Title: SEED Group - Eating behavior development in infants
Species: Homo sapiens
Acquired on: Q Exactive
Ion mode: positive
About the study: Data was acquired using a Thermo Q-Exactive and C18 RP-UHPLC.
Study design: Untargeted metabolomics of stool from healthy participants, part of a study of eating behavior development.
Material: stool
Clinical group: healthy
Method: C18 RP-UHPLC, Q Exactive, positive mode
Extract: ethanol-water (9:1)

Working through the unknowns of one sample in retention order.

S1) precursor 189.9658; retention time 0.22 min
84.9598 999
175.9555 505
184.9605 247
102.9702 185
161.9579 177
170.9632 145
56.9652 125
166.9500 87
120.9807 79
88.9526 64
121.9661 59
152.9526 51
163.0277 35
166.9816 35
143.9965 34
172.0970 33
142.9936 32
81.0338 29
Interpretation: Reads as inorganic or metal-containing ion. Confidence 0.80.

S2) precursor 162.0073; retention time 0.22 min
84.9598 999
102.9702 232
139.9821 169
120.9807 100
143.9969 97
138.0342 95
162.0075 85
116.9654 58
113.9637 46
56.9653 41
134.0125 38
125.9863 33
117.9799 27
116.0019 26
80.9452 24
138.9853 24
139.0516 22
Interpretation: Reads as metal adduct ion. Confidence 0.64.

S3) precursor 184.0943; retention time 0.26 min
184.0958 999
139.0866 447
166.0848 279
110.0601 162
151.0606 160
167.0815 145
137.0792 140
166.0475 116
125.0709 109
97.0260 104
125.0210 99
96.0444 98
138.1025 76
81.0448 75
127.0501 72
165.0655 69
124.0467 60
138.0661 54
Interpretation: Tentative composition C7H15NNaO3+. This scan alone may not settle the call.
